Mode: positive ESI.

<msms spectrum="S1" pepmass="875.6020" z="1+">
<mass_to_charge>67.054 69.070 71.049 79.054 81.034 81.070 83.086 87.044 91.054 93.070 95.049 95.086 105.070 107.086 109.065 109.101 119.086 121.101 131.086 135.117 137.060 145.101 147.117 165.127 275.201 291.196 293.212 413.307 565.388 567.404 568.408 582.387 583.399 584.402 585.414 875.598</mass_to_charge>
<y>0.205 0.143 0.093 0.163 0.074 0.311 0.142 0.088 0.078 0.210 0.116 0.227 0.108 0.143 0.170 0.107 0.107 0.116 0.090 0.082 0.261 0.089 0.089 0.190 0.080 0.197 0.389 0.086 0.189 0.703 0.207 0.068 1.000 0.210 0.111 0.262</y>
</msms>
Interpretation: Small ions: 165.127 C11H17O+, 147.117 C11H15+, 145.101 C11H13+, 137.060 C8H9O2+, 135.117 C10H15+, 131.086 C10H11+, 119.086 C9H11+, 109.101 C8H13+, 109.065 C7H9O+, 107.086 C8H11+, 105.070 C8H9+, 95.086 C7H11+, 95.049 C6H7O+, 93.070 C7H9+, 91.054 C7H7+, 87.044 C4H7O2+, 83.086 C6H11+, 81.070 C6H9+, 81.034 C5H5O+, 79.054 C6H7+, 71.049 C4H7O+, 69.070 C5H9+, 67.054 C5H7+. No formula scored well. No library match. RT = 8.2 min

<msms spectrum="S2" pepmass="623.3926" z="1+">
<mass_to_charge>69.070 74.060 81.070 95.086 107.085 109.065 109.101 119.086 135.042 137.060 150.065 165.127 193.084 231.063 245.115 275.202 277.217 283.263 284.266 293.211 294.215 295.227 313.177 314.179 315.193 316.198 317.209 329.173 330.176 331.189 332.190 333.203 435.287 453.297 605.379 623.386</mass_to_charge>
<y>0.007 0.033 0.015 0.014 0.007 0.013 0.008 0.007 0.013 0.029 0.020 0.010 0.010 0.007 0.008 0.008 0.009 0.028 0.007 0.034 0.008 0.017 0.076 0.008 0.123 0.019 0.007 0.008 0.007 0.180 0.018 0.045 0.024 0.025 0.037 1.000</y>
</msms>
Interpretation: Small ions: 165.127 C11H17O+, 109.065 C7H9O+, 95.086 C7H11+, 81.070 C6H9+, 74.060 C3H8NO+. No formula scored well. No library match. RT = 8.3 min

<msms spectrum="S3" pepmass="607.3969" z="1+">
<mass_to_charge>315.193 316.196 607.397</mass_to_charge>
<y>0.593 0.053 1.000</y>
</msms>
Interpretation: Ion formula C36H56NaO6+; adduct and structure open. Class: Benzene and substituted derivatives. A better scan would help confirm this. RT = 8.3 min.
Peak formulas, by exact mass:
607.397 = precursor
315.193 = C18H28NaO3+

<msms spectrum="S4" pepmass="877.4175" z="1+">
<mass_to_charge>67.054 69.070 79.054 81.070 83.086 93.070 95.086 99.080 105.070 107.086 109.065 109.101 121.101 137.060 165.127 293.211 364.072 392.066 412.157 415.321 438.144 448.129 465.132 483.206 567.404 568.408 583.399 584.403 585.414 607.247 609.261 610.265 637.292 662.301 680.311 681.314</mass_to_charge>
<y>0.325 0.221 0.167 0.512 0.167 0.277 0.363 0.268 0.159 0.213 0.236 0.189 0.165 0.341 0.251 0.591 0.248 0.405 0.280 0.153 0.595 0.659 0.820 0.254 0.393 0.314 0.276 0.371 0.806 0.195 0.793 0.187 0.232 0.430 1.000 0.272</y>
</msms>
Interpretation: Small ions: 165.127 C11H17O+, 109.101 C8H13+, 109.065 C7H9O+, 107.086 C8H11+, 105.070 C8H9+, 99.080 C6H11O+, 95.086 C7H11+, 93.070 C7H9+, 83.086 C6H11+, 81.070 C6H9+, 79.054 C6H7+, 69.070 C5H9+, 67.054 C5H7+. No formula scored well. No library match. RT = 8.3 min

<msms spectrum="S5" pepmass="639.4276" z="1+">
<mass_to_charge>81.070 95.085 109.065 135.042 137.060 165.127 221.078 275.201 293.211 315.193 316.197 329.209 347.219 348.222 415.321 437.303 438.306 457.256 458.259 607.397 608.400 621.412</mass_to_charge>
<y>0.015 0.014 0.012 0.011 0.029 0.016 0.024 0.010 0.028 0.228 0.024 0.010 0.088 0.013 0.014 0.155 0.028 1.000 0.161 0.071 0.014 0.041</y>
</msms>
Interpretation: Ion formula probably C39H59O7+. Another ion of the same compound would help confirm this. RT = 8.3 min

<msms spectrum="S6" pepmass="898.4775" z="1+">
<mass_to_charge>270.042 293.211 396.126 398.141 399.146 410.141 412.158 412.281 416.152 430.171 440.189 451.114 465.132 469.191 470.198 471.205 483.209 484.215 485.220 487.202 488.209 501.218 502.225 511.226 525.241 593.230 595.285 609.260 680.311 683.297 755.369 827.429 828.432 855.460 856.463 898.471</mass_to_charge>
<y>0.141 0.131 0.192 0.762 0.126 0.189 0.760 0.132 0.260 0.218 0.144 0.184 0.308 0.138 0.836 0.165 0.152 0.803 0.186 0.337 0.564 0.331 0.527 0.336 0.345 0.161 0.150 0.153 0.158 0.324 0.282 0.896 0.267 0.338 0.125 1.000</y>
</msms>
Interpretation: No formula scored well. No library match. RT = 8.3 min

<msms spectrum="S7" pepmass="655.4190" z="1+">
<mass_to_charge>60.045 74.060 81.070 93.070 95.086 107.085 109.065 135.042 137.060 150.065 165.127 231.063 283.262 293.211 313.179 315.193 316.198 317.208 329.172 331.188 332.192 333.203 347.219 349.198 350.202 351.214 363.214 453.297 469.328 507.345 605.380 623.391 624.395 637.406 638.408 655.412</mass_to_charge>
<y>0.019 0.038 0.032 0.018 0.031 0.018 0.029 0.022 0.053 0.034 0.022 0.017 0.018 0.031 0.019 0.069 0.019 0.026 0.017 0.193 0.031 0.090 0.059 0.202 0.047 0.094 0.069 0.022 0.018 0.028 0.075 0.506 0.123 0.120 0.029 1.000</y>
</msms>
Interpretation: Small ions: 109.065 C7H9O+, 95.086 C7H11+, 81.070 C6H9+, 74.060 C3H8NO+. Candidate ion formulas, none certain: C37H60NaO8+ (score 0.46, explains 84%). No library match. RT = 8.4 min

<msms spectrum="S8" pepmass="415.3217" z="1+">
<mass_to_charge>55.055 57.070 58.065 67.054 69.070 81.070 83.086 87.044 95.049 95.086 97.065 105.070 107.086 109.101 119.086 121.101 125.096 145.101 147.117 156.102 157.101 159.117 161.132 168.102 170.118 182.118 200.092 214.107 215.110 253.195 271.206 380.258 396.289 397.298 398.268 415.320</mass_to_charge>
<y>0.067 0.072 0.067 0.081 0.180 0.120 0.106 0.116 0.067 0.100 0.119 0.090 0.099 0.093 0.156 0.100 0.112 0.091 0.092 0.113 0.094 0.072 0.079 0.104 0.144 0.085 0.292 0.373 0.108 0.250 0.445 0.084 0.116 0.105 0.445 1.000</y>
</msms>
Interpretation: [M+H]+ of C27H42O3; best candidate, uncertain: diosgenin, CC1CCC2(OC1)OC1CC3C4CC=C5CC(O)CCC5(C)C4CCC3(C)C1C2C. RT = 8.4 min.
Peak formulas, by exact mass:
415.320 = precursor
271.206 = C19H27O+
253.195 = C19H25+
161.132 = C12H17+
159.117 = C12H15+
157.101 = C12H13+
147.117 = C11H15+
145.101 = C11H13+
125.096 = C8H13O+
119.086 = C9H11+
109.101 = C8H13+
107.086 = C8H11+
105.070 = C8H9+
97.065 = C6H9O+
95.086 = C7H11+
95.049 = C6H7O+
87.044 = C4H7O2+
83.086 = C6H11+
81.070 = C6H9+
69.070 = C5H9+
67.054 = C5H7+
57.070 = C4H9+
55.055 = C4H7+
Candidates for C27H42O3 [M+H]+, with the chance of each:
diosgenin, CC1CCC2(OC1)OC1CC3C4CC=C5CC(O)CCC5(C)C4CCC3(C)C1C2C, p=51%
CC1CCC2(OC1)OC1CC3C4CC(O)C5CC=CCC5(C)C4CCC3(C)C1C2C, p=5%
Pseudodiosgenin, CC1=C(CCC(C)CO)OC2CC3C4CC=C5CC(O)CCC5(C)C4CCC3(C)C12, p=4%
other, p=40%

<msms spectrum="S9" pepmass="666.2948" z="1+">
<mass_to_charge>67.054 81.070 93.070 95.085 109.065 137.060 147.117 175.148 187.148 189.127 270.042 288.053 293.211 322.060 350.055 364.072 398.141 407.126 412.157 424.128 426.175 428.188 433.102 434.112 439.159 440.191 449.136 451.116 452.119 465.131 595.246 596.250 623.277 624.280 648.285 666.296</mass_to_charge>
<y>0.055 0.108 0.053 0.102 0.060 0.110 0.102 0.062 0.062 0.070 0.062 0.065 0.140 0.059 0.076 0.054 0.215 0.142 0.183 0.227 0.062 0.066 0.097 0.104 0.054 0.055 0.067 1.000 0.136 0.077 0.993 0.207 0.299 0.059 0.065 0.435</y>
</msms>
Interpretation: Small ions: 147.117 C11H15+, 109.065 C7H9O+, 95.085 C7H11+, 93.070 C7H9+, 81.070 C6H9+, 67.054 C5H7+. No formula scored well. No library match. RT = 8.4 min

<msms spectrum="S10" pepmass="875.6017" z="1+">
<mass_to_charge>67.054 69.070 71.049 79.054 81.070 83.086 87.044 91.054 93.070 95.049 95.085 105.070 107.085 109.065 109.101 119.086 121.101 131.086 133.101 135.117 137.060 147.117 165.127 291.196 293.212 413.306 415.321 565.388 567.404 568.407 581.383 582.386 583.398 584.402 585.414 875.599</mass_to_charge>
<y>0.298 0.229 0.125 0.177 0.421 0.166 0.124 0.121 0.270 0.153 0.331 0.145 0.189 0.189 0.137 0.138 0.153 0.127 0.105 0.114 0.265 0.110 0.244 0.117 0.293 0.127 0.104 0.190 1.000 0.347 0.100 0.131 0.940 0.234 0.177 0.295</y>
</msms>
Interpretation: Small ions: 165.127 C11H17O+, 147.117 C11H15+, 135.117 C10H15+, 131.086 C10H11+, 119.086 C9H11+, 109.101 C8H13+, 109.065 C7H9O+, 107.085 C8H11+, 105.070 C8H9+, 95.085 C7H11+, 95.049 C6H7O+, 93.070 C7H9+, 91.054 C7H7+, 87.044 C4H7O2+, 83.086 C6H11+, 81.070 C6H9+, 79.054 C6H7+, 71.049 C4H7O+, 69.070 C5H9+, 67.054 C5H7+. No formula scored well. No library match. RT = 8.4 min

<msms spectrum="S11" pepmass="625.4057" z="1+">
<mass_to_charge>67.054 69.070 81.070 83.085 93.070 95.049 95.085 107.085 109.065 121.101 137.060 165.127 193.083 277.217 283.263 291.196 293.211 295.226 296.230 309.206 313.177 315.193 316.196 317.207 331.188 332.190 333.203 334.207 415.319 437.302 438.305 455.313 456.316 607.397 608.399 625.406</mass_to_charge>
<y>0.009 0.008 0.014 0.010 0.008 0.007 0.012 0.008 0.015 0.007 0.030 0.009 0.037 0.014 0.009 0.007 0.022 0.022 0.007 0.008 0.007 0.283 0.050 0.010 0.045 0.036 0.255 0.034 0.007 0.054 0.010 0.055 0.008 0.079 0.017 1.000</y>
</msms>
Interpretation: Losses from the precursor: H2O to 607.397. Small ions: 109.065 C7H9O+. No formula scored well. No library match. RT = 8.4 min

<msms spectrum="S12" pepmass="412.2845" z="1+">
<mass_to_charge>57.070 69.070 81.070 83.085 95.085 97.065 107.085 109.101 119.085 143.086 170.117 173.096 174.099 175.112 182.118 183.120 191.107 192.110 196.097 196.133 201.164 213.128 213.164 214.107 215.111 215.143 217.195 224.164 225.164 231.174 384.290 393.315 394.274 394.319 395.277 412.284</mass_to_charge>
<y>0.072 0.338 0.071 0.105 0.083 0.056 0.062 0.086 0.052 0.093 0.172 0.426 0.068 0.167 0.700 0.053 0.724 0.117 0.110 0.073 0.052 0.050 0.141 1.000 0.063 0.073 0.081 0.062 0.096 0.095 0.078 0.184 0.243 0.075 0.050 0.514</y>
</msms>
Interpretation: Likely formula C26H37NO3 ([M+H]+, ion C26H38NO3+). RT = 8.4 min.
Peak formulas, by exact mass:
412.284 = precursor
394.274 = C26H36NO2+
384.290 = C25H38NO2+
231.174 = C16H23O+
225.164 = C17H21+
224.164 = C13H22NO2+
217.195 = C16H25+
215.143 = C15H19O+
213.164 = C16H21+
213.128 = C15H17O+
201.164 = C15H21+
196.133 = C11H18NO2+
196.097 = C10H14NO3+
191.107 = C12H15O2+
182.118 = C10H16NO2+
175.112 = C12H15O+
173.096 = C12H13O+
170.117 = C9H16NO2+
143.086 = C11H11+
119.085 = C9H11+
109.101 = C8H13+
107.085 = C8H11+
97.065 = C6H9O+
95.085 = C7H11+
83.085 = C6H11+
81.070 = C6H9+
69.070 = C5H9+
57.070 = C4H9+

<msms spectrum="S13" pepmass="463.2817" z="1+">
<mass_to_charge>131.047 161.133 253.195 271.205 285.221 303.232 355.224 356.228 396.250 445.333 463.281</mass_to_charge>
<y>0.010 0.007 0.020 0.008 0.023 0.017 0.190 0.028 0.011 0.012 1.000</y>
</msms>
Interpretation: Likely formula C28H40O4 ([M+Na]+, ion C28H40NaO4+). RT = 8.5 min.
Peak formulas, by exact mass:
463.281 = precursor
355.224 = C21H32NaO3+
303.232 = C20H31O2+
285.221 = C20H29O+
271.205 = C19H27O+
253.195 = C19H25+
131.047 = C7H8NaO+
Candidates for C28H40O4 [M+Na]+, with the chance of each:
Jiangxienone, CC(C)C(C)C=CC(C)C1CCC2C(=CC(=O)OC3(C)CCC=CC3=O)C(=O)CCC21C, p=43%
other, p=57%

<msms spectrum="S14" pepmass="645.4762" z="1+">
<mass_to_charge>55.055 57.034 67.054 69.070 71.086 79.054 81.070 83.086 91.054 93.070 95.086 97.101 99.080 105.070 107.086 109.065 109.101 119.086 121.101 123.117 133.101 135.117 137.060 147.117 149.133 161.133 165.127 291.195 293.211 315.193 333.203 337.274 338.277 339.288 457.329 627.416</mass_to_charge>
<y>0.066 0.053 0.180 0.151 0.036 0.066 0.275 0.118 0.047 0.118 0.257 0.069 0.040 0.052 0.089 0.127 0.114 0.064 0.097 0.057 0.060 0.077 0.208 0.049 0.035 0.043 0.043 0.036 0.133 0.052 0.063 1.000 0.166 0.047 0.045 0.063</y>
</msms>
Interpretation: Small ions: 135.117 C10H15+, 123.117 C9H15+, 119.086 C9H11+, 109.101 C8H13+, 109.065 C7H9O+, 107.086 C8H11+, 105.070 C8H9+, 97.101 C7H13+, 95.086 C7H11+, 93.070 C7H9+, 83.086 C6H11+, 81.070 C6H9+, 79.054 C6H7+, 69.070 C5H9+, 67.054 C5H7+, 57.034 C3H5O+, 55.055 C4H7+. Candidate ion formulas, none certain: C36H69O7S+ (score 0.40, explains 91%). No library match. RT = 8.5 min

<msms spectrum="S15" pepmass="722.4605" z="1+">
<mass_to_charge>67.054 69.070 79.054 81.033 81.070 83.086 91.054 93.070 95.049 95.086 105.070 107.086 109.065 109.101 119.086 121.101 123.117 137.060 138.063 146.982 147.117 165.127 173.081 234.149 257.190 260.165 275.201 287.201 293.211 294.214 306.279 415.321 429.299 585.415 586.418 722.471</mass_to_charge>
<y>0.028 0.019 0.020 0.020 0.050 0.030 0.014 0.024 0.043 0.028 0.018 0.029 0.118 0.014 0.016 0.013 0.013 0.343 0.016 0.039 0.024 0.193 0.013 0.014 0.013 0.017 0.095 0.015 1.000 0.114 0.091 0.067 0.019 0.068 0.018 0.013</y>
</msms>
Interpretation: Small ions: 165.127 C11H17O+, 109.065 C7H9O+. No formula scored well. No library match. RT = 8.5 min

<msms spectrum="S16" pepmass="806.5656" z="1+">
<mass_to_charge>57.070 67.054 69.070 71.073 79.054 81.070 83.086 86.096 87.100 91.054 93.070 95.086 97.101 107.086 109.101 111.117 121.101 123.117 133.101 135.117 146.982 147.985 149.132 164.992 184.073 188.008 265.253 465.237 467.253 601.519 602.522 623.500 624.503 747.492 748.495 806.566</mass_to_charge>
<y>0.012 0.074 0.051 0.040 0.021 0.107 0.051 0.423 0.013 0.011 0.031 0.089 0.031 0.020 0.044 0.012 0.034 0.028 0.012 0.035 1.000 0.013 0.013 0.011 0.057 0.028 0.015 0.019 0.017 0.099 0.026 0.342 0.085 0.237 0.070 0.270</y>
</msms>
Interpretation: Likely formula C44H82NO8P ([M+Na]+, ion C44H82NNaO8P+). Class: Glycerophospholipids. RT = 8.5 min.
Peak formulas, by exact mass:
806.566 = precursor
747.492 = C41H73NaO8P+
146.982 = C2H5NaO4P+
109.101 = C8H13+
95.086 = C7H11+
86.096 = C5H12N+
83.086 = C6H11+
81.070 = C6H9+
69.070 = C5H9+
67.054 = C5H7+

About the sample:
Organism or sample type: Alternaria
MS platform: Q Exactive
Sample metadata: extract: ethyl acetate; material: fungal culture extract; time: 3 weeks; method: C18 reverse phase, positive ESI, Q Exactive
Project: Chemical and Genetic Fungal Diversity
Repository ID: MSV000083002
